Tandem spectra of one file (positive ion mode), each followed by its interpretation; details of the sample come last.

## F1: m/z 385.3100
strong (>30%): 81.070 [C6H9+] 95.086 [C7H11+] 107.086 [C8H11+] 113.096 [C7H13O+] 119.086 [C9H11+] 121.103 133.102 [C10H13+] 135.117 [C10H15+] 145.101 [C11H13+] 147.117 [C11H15+] 159.117 [C12H15+] 161.135 173.135 175.148 [C13H19+] 337.251 [C24H33O+ loss of C2H8O] 349.290 [C26H37+ loss of 2 H2O] 367.300 [C26H39O+ loss of H2O] 369.285
Interpretation: Ion formula C26H41O2+; adduct and structure open. tR 4.9 min.

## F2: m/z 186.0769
strong (>30%): 84.044 [C4H6NO+ loss of C4H6O3] 88.022 126.055 [C6H8NO2+ loss of C2H4O2]
medium (5-30%): 55.935 83.086 [C6H11+ loss of C2HNO4] 84.961 85.029 [C4H5O2+ loss of C4H7NO2] 105.936 114.056 123.947 124.041 127.060 128.952 140.072 144.066 [C6H10NO3+ loss of C2H2O] 163.943 181.954 186.077 [C8H12NO4+ (precursor)]
Interpretation: Tentative composition C8H12NO4+. tR 4.2 min.

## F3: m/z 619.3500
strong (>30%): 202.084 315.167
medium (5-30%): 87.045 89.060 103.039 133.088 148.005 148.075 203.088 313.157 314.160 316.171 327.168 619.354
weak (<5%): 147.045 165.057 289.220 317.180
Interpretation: Fragments with one fitting formula: 103.039 C4H7O3+, 89.060 C4H9O2+, 87.045 C4H7O2+. No confident formula. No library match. tR 4.6 min.

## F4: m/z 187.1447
strong (>30%): 86.097 [C5H12N+ loss of C4H7NO2] 142.123 [C8H16NO+ loss of CH3NO]
medium (5-30%): 69.070 [C5H9+ loss of C4H10N2O2] 72.081 [C4H10N+ loss of C5H9NO2] 84.081 [C5H10N+ loss of C4H9NO2] 86.060 [C4H8NO+ loss of C5H11NO] 129.102 [C6H13N2O+ loss of C3H6O] 130.087 [C6H12NO2+ loss of C3H7N] 132.102 [C6H14NO2+ loss of C3H5N] 143.118 [C7H15N2O+ loss of C2H4O] 147.113 [C6H15N2O2+ loss of C3H4]
weak (<5%): 70.065 75.056 87.100 116.071 [C5H10NO2+ loss of C4H9N]
Interpretation: Tentative composition C9H19N2O2+. tR 0.5 min.

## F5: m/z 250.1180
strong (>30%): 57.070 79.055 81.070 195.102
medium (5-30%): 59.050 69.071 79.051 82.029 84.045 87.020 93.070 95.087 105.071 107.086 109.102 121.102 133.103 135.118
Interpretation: Candidate ion formulas, none certain: C12H16N3O3+ 0.62. Assuming C12H16N3O3+: assigned ions: 195.102 C11H15O3+, 135.118 C10H15+, 121.102 C9H13+, 109.102 C8H13+, 107.086 C8H11+, 105.071 C8H9+, 95.087 C7H11+, 93.070 C7H9+, 87.020 C2H3N2O2+, 84.045 C4H6NO+, 82.029 C4H4NO+, 81.070 C6H9+, 79.055 C6H7+, 69.071 C5H9+, 59.050 C3H7O+, 57.070 C4H9+. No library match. tR 5.0 min.

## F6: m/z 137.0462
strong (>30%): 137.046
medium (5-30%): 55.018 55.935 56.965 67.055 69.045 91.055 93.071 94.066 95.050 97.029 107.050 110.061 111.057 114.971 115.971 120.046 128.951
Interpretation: Ion C5H5N4O+, likely [M+H]+ of C5H4N4O; structure open. tR 1.7 min.

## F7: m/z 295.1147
strong (>30%): 70.065 [C4H8N+] 72.081 [C4H10N+] 84.081 [C5H10N+] 86.097 [C5H12N+] 120.081 [C8H10N+ loss of C3H5N5O4] 136.064 136.078 162.041 [C6H4N5O+ loss of C5H11NO3]
medium (5-30%): 74.060 [C3H8NO+] 84.045 [C4H6NO+] 85.040 [C3H5N2O+] 110.072 [C5H8N3+ loss of C6H7N3O4] 116.071 [C5H10NO2+ loss of C6H5N5O2] 126.022 129.102 130.086 [C6H12NO2+ loss of C5H3N5O2] 134.082 [C5H12NO3+ loss of C6H3N5O] 250.111
Interpretation: Tentative composition C11H15N6O4+. tR 1.8 min.

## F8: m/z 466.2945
strong (>30%): 95.086 [C7H11+] 126.022 [C2H8NO3S+] 395.295 413.306 414.311 431.316 466.300 [C26H44NO4S+ (precursor)]
medium (5-30%): 81.070 [C6H9+] 107.087 [C8H11+] 109.103 [C8H13+] 121.103 133.103 135.119 145.103 149.134 159.117 [C12H15+] 161.132 [C12H17+] 341.285
Interpretation: Tentatively Taurolithocholic acid, CC(CCC(=O)NCCS(=O)(=O)O)C1CCC2C3CCC4CC(O)CCC4(C)C3CCC12C or a related isomer (C26H45NO5S, [M+H-H2O]+). This scan alone may not settle the call. tR 4.7 min.
Possible structures for C26H45NO5S [M+H-H2O]+ (probability): Taurolithocholic acid, CC(CCC(=O)NCCS(=O)(=O)O)C1CCC2C3CCC4CC(O)CCC4(C)C3CCC12C 0.21; something else 0.79

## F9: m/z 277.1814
strong (>30%): 57.070 [C4H9+] 67.055 [C5H7+] 81.070 [C6H9+ loss of C11H16O3] 91.055 [C7H7+ loss of C10H18O3] 93.070 [C7H9+ loss of C10H16O3] 95.086 [C7H11+ loss of C10H14O3] 105.070 [C8H9+ loss of C9H16O3] 107.086 [C8H11+ loss of C9H14O3] 109.101 [C8H13+ loss of C9H12O3] 121.101 [C9H13+ loss of C8H12O3] 135.117 [C10H15+ loss of C7H10O3] 147.044 [C9H7O2+ loss of C8H18O] 149.023 [C8H5O3+ loss of C9H20] 165.055 [C9H9O3+ loss of C8H16] 221.117 [C13H17O3+ loss of C4H8]
medium (5-30%): 79.055 [C6H7+ loss of C11H18O3] 133.103 233.133
Interpretation: Tentatively 3,5-Di-tert-butyl-4-hydroxycinnamic acid, (E)-, CC(C)(C)c1cc(C=CC(=O)O)cc(C(C)(C)C)c1O (C17H24O3, [M+H]+). tR 5.1 min.
Possible structures for C17H24O3 [M+H]+ (probability): 3,5-Di-tert-butyl-4-hydroxycinnamic acid, (E)-, CC(C)(C)c1cc(C=CC(=O)O)cc(C(C)(C)C)c1O 0.59; 3-(3,5-ditert-butyl-2-hydroxyphenyl)prop-2-enoic acid, CC(C)(C)c1cc(C=CC(=O)O)c(O)c(C(C)(C)C)c1 0.04; 6,8-ditert-butyl-2-hydroxy-2,3-dihydrochromen-4-one, CC(C)(C)c1cc2c(c(C(C)(C)C)c1)OC(O)CC2=O 0.03; something else 0.34

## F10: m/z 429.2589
strong (>30%): 133.067 429.261 [C24H38NaO5+ (precursor)]
medium (5-30%): 81.070 [C6H9+] 89.060 95.086 [C7H11+] 107.086 [C8H11+] 109.102 [C8H13+] 119.086 [C9H11+] 121.103 [C9H13+] 126.023 129.067 130.052 137.061 148.006 149.097 [C10H13O+] 287.152 395.301 413.310
Interpretation: Ion C24H38NaO5+, likely [M+Na]+ of C24H38O5; structure open. Likely class: Steroids and steroid derivatives. Another ion of the same compound would help confirm this. tR 5.0 min.

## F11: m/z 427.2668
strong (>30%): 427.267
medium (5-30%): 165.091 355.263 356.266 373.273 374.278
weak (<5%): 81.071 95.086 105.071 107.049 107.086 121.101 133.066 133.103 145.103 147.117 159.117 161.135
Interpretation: Ion formula C21H40NaO7+; adduct and structure open. Another ion of the same compound would help confirm this. tR 3.8 min.

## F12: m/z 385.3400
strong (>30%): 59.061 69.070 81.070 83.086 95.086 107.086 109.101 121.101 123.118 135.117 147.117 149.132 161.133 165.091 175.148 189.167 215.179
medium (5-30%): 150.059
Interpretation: Fragments with one fitting formula: 161.133 C12H17+, 149.132 C11H17+, 147.117 C11H15+, 135.117 C10H15+, 121.101 C9H13+, 109.101 C8H13+, 107.086 C8H11+, 95.086 C7H11+, 83.086 C6H11+, 81.070 C6H9+, 69.070 C5H9+, 59.061 C2H7N2+. Candidate ion formulas, none certain: C22H45N2O3+ 0.10. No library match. tR 5.5 min.

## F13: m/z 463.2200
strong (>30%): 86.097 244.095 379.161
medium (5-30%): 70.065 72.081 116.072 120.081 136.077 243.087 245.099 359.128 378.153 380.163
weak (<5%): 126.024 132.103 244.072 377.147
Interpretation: Fragments with one fitting formula: 120.081 C8H10N+, 86.097 C5H12N+, 72.081 C4H10N+, 70.065 C4H8N+. No confident formula. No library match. tR 2.8 min.

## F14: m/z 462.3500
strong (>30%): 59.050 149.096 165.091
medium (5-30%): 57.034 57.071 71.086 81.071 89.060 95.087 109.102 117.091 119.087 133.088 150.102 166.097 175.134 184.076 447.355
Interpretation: Fragments with one fitting formula: 109.102 C8H13+, 95.087 C7H11+, 89.060 C4H9O2+, 81.071 C6H9+, 71.086 C5H11+, 59.050 C3H7O+, 57.071 C4H9+, 57.034 C3H5O+. No confident formula. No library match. tR 5.4 min.

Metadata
Organism: Mus musculus
Mass spectrometer: Q Exactive
Run details: treatment: intermittent hypoxia and hypercapnia; medium: high-fat diet; genotype: Ldlr knockout; material: feces; health: obstructive sleep apnea model; method: RPLC positive mode Q Exactive; time: age 14.5 weeks
Dataset: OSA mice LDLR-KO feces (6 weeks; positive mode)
